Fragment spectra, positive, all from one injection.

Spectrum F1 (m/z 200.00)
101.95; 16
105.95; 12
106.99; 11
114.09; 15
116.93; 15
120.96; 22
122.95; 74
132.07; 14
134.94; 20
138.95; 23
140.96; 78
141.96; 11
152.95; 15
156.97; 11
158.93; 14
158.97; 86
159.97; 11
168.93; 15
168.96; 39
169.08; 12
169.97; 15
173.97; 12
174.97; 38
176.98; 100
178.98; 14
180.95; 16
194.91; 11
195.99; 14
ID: Reads as inorganic or metal-containing ion. tR 5.9 min.

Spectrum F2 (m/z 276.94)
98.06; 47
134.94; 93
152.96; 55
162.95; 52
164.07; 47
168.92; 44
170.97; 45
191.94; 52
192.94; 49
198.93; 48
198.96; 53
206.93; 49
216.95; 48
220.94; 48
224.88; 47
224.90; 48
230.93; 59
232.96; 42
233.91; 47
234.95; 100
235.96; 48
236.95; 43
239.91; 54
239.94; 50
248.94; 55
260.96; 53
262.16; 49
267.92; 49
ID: Reads as inorganic or metal-containing ion. tR 5.4 min.

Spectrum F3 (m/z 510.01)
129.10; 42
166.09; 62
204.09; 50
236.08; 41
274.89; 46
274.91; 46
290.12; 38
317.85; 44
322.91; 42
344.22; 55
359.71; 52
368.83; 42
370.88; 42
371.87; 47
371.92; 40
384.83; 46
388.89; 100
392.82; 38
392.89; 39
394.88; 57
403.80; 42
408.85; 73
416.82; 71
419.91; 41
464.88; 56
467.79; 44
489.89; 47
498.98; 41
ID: Reads as inorganic or metal-containing ion. tR 5.4 min.

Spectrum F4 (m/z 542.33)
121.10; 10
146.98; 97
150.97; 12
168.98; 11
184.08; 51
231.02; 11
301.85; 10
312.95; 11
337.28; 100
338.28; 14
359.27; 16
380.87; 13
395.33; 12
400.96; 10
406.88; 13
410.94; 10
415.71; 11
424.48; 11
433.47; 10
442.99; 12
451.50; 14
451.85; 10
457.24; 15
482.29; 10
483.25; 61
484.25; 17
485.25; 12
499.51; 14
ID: Ion formula C26H50NNaO7P+; adduct and structure open. Another ion of the same compound would help confirm this. tR 6.0 min.

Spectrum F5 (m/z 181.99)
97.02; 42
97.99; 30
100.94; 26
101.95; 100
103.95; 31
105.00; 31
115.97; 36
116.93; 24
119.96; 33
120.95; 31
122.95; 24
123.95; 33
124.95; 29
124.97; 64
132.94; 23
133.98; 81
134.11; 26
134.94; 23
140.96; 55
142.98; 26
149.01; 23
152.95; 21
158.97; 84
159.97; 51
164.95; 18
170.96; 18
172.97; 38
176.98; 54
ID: Reads as inorganic or metal-containing ion. tR 5.4 min.

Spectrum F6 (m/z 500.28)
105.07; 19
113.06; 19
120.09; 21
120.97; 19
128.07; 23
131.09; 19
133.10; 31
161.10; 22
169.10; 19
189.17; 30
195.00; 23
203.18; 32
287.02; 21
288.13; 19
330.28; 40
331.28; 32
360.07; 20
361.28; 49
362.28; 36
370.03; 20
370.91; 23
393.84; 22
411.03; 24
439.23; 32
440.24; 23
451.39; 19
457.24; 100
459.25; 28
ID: Tentative composition C23H44NNaO7P+. Another ion of the same compound would help confirm this. tR 6.0 min.

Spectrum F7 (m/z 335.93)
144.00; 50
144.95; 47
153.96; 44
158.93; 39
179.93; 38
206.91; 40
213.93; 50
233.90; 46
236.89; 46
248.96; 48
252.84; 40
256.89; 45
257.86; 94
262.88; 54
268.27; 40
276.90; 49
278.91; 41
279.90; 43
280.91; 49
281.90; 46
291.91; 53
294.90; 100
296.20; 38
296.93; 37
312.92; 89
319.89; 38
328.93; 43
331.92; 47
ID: Reads as inorganic or metal-containing ion. tR 5.4 min.

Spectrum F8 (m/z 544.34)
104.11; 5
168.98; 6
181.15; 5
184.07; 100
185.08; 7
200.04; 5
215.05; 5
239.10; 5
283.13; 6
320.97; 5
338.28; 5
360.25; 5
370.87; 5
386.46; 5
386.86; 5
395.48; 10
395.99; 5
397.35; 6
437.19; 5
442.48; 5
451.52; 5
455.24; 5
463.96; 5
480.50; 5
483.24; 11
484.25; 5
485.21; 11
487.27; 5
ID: Tentative composition C28H51NO7P+. This scan alone may not settle the call. tR 6.0 min.

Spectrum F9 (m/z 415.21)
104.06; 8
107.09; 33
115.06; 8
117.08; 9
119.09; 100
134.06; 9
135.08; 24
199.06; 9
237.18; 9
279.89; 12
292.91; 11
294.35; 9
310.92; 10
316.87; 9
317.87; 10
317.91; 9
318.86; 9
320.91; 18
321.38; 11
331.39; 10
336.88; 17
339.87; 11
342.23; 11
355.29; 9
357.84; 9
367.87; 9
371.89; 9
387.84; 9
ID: Tentative composition C24H31O6+. tR 5.5 min.

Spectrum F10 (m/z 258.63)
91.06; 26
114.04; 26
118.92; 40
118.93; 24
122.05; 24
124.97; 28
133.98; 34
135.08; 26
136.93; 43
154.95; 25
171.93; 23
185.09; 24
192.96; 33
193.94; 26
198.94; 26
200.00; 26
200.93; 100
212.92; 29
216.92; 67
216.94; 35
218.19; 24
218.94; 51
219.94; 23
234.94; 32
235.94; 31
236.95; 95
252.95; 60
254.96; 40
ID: Reads as inorganic or metal-containing ion. tR 6.0 min.

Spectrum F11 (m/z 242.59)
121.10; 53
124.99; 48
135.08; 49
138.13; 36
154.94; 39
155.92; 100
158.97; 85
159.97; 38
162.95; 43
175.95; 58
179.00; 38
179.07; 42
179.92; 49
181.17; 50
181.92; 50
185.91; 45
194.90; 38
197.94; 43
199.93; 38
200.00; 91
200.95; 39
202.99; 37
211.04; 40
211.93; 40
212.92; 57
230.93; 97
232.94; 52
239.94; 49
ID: Reads as inorganic or metal-containing ion. tR 5.5 min.

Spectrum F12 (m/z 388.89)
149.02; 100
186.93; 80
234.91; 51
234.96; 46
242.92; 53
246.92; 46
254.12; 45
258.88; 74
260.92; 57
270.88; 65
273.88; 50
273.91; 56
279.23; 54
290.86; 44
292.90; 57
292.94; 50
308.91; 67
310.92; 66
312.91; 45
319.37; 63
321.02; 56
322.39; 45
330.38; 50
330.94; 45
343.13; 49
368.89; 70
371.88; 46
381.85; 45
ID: Reads as inorganic or metal-containing ion. tR 5.4 min.

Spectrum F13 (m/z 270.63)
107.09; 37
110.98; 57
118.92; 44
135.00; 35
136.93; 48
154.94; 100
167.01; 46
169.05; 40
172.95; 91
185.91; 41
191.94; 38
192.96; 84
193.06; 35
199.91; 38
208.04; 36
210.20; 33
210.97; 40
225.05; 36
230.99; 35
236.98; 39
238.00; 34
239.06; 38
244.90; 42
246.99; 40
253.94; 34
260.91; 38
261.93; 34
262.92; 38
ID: Reads as inorganic or metal-containing ion. tR 6.0 min.

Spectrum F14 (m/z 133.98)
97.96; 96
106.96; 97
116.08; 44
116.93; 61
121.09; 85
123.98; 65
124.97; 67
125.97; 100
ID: Reads as inorganic or metal-containing ion. tR 5.7 min.

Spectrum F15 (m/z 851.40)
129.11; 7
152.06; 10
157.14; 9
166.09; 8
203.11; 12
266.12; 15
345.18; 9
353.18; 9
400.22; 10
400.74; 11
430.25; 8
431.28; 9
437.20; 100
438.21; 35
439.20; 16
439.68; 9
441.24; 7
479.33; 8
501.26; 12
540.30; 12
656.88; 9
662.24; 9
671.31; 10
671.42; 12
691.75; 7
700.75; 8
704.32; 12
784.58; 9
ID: Tentative composition C48H60NaO12+. This scan alone may not settle the call. tR 5.5 min.

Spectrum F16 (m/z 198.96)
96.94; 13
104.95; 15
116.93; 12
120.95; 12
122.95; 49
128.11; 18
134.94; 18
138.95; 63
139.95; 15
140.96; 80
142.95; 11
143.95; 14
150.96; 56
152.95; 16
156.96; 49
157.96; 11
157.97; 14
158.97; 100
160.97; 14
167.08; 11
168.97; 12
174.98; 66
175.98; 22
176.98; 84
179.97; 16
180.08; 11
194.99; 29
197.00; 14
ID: Reads as inorganic or metal-containing ion. tR 5.5 min.

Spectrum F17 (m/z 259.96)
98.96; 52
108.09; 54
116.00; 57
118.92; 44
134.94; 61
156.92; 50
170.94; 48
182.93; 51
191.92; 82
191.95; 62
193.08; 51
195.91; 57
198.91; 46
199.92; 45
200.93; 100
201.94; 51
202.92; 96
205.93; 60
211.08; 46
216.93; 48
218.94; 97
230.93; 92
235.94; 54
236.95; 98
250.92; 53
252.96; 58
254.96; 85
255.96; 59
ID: Reads as inorganic or metal-containing ion. tR 5.9 min.

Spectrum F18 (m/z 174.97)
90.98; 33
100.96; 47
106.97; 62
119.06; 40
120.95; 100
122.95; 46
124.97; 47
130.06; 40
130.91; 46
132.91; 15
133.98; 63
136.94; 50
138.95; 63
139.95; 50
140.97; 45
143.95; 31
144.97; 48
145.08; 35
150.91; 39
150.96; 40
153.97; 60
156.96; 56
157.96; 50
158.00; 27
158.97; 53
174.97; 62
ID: Reads as inorganic or metal-containing ion. tR 5.8 min.

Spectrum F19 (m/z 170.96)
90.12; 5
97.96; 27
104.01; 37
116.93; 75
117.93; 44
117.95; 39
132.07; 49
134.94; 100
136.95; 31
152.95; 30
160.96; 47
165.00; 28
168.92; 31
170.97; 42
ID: Reads as inorganic or metal-containing ion. tR 5.4 min.

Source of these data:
Organism: Homo sapiens
Acquired on: maXis
Sample: method: maXis qTOF, positive mode; clinical group: cystic fibrosis; extract: ethyl acetate then methanol; material: sputum
Study: 4y longitudinal
Accession: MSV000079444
